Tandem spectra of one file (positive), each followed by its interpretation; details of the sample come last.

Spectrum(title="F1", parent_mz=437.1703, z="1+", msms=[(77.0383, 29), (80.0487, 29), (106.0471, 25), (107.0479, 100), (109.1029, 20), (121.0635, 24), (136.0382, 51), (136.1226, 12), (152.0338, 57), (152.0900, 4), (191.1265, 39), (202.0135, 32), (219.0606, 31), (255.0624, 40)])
Low-mass fragments fit 80.0487 C5H6N+, 77.0383 C6H5+. Tentative formulas, best first: C19H25N4O8+ (90% of fragment height). Retention time: 4.8 min.

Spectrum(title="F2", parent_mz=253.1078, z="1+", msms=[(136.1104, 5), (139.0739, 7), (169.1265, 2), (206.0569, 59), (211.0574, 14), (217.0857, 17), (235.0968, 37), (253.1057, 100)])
C13H17O5+; most likely C13H16O5 as [M+H]+. No structure assigned. Retention time: 4.8 min.
Annotated peaks: 139.0739 C8H11O2+; 206.0569 C11H10O4+•; 211.0574 C10H11O5+ loss of C3H6; 217.0857 C13H13O3+ loss of 2 H2O; 253.1057 C13H17O5+ precursor

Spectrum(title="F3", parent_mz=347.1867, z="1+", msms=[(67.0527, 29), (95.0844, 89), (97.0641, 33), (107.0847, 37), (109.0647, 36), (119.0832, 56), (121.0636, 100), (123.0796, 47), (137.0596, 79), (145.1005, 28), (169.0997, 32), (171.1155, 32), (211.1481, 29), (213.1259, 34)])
C20H27O5+; most likely C20H26O5 as [M+H]+. No structure assigned. Retention time: 4.9 min.
Annotated peaks: 95.0844 C7H11+; 97.0641 C6H9O+; 107.0847 C8H11+; 109.0647 C7H9O+; 121.0636 C8H9O+; 123.0796 C8H11O+; 137.0596 C8H9O2+; 145.1005 C11H13+; 169.0997 C13H13+; 171.1155 C13H15+; 211.1481 C16H19+; 213.1259 C15H17O+

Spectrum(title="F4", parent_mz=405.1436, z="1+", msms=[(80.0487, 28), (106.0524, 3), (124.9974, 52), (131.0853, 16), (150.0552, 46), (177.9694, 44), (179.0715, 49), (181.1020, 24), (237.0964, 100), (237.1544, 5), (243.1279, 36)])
Low-mass fragments fit 131.0853 C10H11+, 80.0487 C5H6N+. Retention time: 4.8 min.

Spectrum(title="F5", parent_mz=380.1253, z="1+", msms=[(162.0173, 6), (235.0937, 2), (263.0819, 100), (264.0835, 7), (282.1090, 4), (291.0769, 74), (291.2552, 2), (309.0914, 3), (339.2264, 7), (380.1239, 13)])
Tentative formulas, best first: C18H17F3N3O3+ (76% of fragment height); C16H24NNaO6P+ (72% of fragment height). Retention time: 4.9 min.

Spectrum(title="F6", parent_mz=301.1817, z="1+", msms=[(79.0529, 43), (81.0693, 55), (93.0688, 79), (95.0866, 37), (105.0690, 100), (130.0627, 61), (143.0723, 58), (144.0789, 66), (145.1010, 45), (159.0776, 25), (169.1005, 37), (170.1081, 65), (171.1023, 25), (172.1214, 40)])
C19H25O3+; most likely C19H24O3 as [M+H]+. No structure assigned. Retention time: 4.9 min.

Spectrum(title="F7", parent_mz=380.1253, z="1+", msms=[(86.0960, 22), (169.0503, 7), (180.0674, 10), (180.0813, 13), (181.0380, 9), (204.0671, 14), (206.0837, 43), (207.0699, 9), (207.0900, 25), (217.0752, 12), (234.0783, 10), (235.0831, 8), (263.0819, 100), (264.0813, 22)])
Ion formula probably C20H18N3O5+. Retention time: 4.9 min.

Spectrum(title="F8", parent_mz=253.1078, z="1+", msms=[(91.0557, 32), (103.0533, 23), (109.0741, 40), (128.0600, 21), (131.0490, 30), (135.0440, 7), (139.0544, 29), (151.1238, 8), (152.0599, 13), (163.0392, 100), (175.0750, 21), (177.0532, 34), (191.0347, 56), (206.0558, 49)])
Composition C13H17O5+; not identified further. This scan alone may not settle the call. Retention time: 4.8 min.

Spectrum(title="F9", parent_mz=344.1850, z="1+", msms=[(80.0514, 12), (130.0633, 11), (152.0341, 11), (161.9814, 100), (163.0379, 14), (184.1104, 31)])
Ion formula probably C18H27NNaO4+. Much of the strong signal is not assigned to this ion. Retention time: 4.8 min.

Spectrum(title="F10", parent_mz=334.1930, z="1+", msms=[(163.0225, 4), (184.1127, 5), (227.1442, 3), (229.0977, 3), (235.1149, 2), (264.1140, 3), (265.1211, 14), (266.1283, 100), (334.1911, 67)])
Tentative formulas, best first: C19H29NO2P+ (54% of fragment height). Retention time: 4.8 min.

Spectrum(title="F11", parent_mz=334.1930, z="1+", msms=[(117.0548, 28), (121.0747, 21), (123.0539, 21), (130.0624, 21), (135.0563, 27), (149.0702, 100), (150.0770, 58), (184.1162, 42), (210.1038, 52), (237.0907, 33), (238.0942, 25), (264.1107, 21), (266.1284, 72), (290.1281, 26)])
C21H24N3O+; most likely C21H23N3O as [M+H]+. No structure assigned. This scan alone may not settle the call. Retention time: 4.8 min.
Annotated peaks: 121.0747 C7H9N2+; 123.0539 C6H7N2O+; 149.0702 C8H9N2O+; 150.0770 C8H10N2O+•; 210.1038 C15H14O+•; 264.1107 C16H14N3O+ loss of C5H10; 266.1284 C16H16N3O+ loss of C5H8; 290.1281 C18H16N3O+ loss of C3H8

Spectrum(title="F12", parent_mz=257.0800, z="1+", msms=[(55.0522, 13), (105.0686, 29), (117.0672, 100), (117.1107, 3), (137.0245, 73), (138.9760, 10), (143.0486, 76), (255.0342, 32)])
Ion formula probably C13H14NaO4+. Retention time: 4.8 min.
Annotated peaks: 105.0686 C8H9+; 143.0486 C10H7O+

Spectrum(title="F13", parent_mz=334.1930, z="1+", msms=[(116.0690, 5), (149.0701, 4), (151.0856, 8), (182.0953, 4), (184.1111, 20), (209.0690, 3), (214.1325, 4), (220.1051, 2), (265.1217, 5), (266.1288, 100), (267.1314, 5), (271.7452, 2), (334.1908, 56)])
C21H24N3O+; most likely C21H23N3O as [M+H]+. No structure assigned. Retention time: 4.8 min.
Annotated peaks: 149.0701 C8H9N2O+; 151.0856 C8H11N2O+; 182.0953 C13H12N+; 184.1111 C13H14N+; 214.1325 C13H16N3+; 266.1288 C16H16N3O+ loss of C5H8; 334.1908 C21H24N3O+ precursor

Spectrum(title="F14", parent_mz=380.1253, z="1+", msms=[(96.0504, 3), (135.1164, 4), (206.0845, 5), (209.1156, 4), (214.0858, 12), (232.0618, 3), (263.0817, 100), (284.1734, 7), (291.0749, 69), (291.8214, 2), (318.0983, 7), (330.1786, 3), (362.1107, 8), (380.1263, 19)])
C20H18N3O5+; most likely C20H17N3O5 as [M+H]+. No structure assigned. Retention time: 4.9 min.

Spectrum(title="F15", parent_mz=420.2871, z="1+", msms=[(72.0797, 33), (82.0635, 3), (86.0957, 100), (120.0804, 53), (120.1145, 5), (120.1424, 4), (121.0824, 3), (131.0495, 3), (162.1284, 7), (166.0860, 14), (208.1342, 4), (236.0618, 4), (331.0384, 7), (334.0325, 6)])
Ion formula probably C23H38N3O4+. Retention time: 4.9 min.
Annotated peaks: 72.0797 C4H10N+; 86.0957 C5H12N+; 120.0804 C8H10N+; 166.0860 C9H12NO2+

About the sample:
Sample origin: Aspergillus parvulus
Mass spectrometer: 6545 Q-TOF LC/MS
Strain: IBT 22039
Medium: malt extract autolysate agar (Oxoid)
Setting: agar plate screening
Title: Production of fungal quinones - problems and prospects MS data
Accession: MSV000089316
